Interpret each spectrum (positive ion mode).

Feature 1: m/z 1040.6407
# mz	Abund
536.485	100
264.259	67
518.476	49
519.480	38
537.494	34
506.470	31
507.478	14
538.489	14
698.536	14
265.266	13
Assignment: Not annotated. Eluted at 593 s.

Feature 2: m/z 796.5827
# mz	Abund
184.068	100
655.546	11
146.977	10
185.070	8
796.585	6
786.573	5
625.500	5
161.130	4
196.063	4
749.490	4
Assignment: Ion formula C45H83NO8P+; adduct and structure open. Much of the strong signal is not assigned to this ion. Eluted at 595 s.

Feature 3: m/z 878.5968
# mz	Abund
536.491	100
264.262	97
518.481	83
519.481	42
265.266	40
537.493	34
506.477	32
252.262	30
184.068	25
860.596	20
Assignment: No annotation. Eluted at 614 s.

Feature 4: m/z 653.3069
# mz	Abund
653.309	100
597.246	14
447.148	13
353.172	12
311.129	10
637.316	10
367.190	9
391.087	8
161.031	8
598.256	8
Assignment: Losses from the precursor: C4H8 to 597.246. Eluted at 625 s.

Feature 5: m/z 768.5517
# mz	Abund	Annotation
184.075	100
164.009	32
631.562	28
707.489	24
605.547	17
606.554	17
627.527	16
120.968	13	C2H2O4P+
766.570	13
628.536	12
Assignment: Best ion formula, uncertain: C41H80NNaO8P+. Eluted at 630 s.

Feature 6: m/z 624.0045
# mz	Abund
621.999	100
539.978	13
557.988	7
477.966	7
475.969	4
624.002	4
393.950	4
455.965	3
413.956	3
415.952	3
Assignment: Reads as inorganic or metal-containing ion. Eluted at 640 s.

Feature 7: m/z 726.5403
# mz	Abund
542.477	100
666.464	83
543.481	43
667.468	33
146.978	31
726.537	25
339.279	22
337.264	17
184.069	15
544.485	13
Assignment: Candidate ion formulas, none certain: C39H78NNaO7P+ (score 0.20, explains 95%). Eluted at 646 s.

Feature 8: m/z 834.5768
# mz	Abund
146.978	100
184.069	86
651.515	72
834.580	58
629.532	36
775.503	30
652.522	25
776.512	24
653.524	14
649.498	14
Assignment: Losses from the precursor: C3H9N to 775.503. Eluted at 646 s.

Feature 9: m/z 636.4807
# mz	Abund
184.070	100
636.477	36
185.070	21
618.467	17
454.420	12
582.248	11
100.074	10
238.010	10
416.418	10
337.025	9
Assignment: Losses from the precursor: H2O to 618.467. Eluted at 649 s.

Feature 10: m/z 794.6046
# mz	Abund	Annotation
184.074	100
606.554	78
607.557	29
605.549	27	C39H73O4+ (C7H12NO3P lost)
339.287	7	C21H39O3+
265.252	7	C18H33O+
186.077	6
341.304	6	C21H41O3+
185.076	6
146.982	5
Assignment: Likely formula C46H84NO7P ([M+H]+, ion C46H85NO7P+). Likely class: Glycerophospholipids. Eluted at 653 s.

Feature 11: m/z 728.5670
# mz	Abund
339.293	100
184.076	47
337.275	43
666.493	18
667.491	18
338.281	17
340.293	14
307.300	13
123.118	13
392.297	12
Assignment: Fragments with one fitting formula: 123.118 C9H15+. Eluted at 658 s.

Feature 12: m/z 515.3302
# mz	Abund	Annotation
403.202	100	C23H32O4P+ (C8H16 lost)
347.142	73	C19H24O4P+ (C12H24 lost)
404.211	47
291.078	29	C15H16O4P+
197.037	27
292.082	25
460.286	19
348.149	18
459.316	18
195.065	17
Assignment: Likely formula C31H47O4P ([M+H]+, ion C31H48O4P+). A better scan would help confirm this. Eluted at 667 s.
Candidates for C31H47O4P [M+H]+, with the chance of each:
- CC(=O)CP(=O)(Oc1ccc(C(C)(C)C)cc1C(C)(C)C)Oc1ccc(C(C)(C)C)cc1C(C)(C)C (in silico): 0.05
- CC(C)(C)c1cc2c(c(C(C)(C)C)c1)OP(=O)(O)Oc1c(cc(C(C)(C)C)cc1C(C)(C)C)CCC2: 0.05
- other: 0.90

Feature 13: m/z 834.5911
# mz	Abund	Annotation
184.072	100	C5H15NO4P+
651.526	31
146.982	26
834.594	24	C48H85NO8P+ precursor
775.519	14	C45H76O8P+ (C3H9N lost)
776.525	11	C44H75NO8P+ (C4H10 lost)
185.073	10
652.529	9
630.556	9
629.544	7
Assignment: Likely formula C48H84NO8P ([M+H]+, ion C48H85NO8P+). Likely class: Glycerophospholipids. A better scan would help confirm this. Eluted at 676 s.

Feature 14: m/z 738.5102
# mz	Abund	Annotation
184.074	100
597.489	41	C39H65O4+ (C2H8NO4P lost)
735.581	23
311.259	21	C19H35O3+
683.500	20	C39H72O7P+ (C2HNO lost)
185.075	19
109.100	18	C8H13+
598.487	18
680.488	13
184.035	12
Assignment: Best ion formula, uncertain: C41H73NO8P+. Likely class: Glycerophospholipids. Eluted at 678 s.

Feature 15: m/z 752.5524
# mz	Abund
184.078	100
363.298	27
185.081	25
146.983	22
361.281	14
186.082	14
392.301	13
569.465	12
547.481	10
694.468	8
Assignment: Best ion formula, uncertain: C43H79NO7P+. A better scan would help confirm this. Eluted at 680 s.

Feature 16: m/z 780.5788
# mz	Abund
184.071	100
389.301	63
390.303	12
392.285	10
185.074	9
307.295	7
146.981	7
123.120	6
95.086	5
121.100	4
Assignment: Ion formula C45H83NO7P+; adduct and structure open. Eluted at 682 s.

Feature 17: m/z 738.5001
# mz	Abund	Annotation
184.071	100
597.480	57
598.477	44
313.271	33	C19H37O3+
131.083	17
147.118	12	C11H15+
314.274	12
328.258	11
146.976	11
680.498	10	C39H71NO6P+ (C2H2O2 lost)
Assignment: Best ion formula, uncertain: C41H73NO8P+. Likely class: Glycerophospholipids. Eluted at 683 s.

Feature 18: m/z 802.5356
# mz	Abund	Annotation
184.073	100	C5H15NO4P+
619.466	25
146.982	23
802.530	19	C46H77NO8P+ precursor
743.461	12	C43H68O8P+ (C3H9N lost)
744.464	12	C42H67NO8P+ (C4H10 lost)
597.485	7
164.003	7
620.473	6
800.617	5
Assignment: Likely formula C46H76NO8P ([M+H]+, ion C46H77NO8P+). Likely class: Glycerophospholipids. Eluted at 693 s.

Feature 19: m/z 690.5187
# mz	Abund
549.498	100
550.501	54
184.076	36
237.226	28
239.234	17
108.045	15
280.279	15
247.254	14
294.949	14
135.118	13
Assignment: Losses from the precursor: C2H8NO4P to 549.498. Fragments with one fitting formula: 135.118 C10H15+. Candidate ion formulas, none certain: C41H73NO5P+ (score 0.09, explains 69%). Eluted at 712 s.

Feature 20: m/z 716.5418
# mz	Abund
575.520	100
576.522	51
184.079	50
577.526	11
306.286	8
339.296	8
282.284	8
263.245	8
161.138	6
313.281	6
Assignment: Losses from the precursor: C2H8NO4P to 575.520. Eluted at 714 s.

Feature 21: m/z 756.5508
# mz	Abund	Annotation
184.074	100	C5H15NO4P+
146.982	19
571.467	14	C37H63O4+ (C5H16NO4P lost)
754.538	10
695.463	8
696.463	6
549.486	6	C35H65O4+
756.552	5	C42H79NO8P+ precursor
572.472	5
185.074	5
Assignment: Likely formula C42H78NO8P ([M+H]+, ion C42H79NO8P+). Likely class: Glycerophospholipids. Eluted at 720 s.

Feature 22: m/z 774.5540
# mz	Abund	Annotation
184.076	100	C12H10NO+
385.279	33
386.281	13
390.281	12
185.080	9
772.634	6
186.082	4
391.288	3
305.286	3
105.071	3
Assignment: Tentatively the lipid PC 34:2;O (C42H80NO9P, [M+H]+). A better scan would help confirm this. Eluted at 732 s.

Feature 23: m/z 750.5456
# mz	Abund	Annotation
184.074	100
387.290	90	C25H39O3+
388.292	30
361.274	28	C23H37O3+
185.076	19
279.270	18	C19H35O+
364.262	15
609.522	12
109.101	11	C8H13+
606.553	10
Assignment: Best ion formula, uncertain: C43H77NO7P+. Likely class: Glycerophospholipids. A better scan would help confirm this. Eluted at 737 s.

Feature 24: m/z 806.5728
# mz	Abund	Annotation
184.075	100
146.983	52	C4H4O4P+
806.572	41	C46H81NO8P+ precursor
623.505	38
747.498	28	C43H72O8P+ (C3H9N lost)
601.522	14	C39H69O4+
624.507	12
748.501	9
625.511	6
602.525	6
Assignment: Likely formula C46H80NO8P ([M+H]+, ion C46H81NO8P+). A better scan would help confirm this. Eluted at 743 s.

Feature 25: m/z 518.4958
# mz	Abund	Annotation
262.254	100	C18H32N+
263.258	21
250.252	17	C17H32N+
180.007	11
518.489	8	C34H64NO2+ precursor
264.257	8
228.071	6
516.353	6
281.278	6
187.881	6
Assignment: Best ion formula, uncertain: C34H64NO2+. Eluted at 743 s.

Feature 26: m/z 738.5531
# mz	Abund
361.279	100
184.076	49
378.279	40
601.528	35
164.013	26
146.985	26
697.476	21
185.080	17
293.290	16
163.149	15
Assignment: Fragments with one fitting formula: 163.149 C12H19+. Eluted at 751 s.

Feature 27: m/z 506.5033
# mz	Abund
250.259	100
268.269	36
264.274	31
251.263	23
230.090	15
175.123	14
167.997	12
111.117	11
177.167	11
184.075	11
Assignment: Fragments with one fitting formula: 111.117 C8H15+. Eluted at 753 s.

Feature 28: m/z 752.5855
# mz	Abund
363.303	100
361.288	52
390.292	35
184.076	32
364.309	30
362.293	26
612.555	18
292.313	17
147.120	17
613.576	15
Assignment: Candidate ion formulas, none certain: C40H82NO11+ (score 0.12, explains 88%); C47H78NO6+ (score 0.09, explains 88%). Eluted at 760 s.

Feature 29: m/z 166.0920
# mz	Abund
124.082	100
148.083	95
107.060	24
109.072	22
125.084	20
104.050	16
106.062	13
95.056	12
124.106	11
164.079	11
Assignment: Losses from the precursor: H2O to 148.083, C2H2O to 124.082. Eluted at 974 s.

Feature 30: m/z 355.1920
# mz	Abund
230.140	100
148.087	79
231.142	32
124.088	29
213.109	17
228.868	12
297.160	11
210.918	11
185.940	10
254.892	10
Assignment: Unassigned. Eluted at 986 s.

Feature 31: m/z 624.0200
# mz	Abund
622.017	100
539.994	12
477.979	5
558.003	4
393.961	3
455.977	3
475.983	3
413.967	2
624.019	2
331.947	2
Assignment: Reads as inorganic or metal-containing ion. Eluted at 1021 s.

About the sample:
Source: Homo sapiens
Mass spectrometer: maXis
Sample: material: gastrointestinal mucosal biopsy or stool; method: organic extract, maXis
Data set: Human dataset
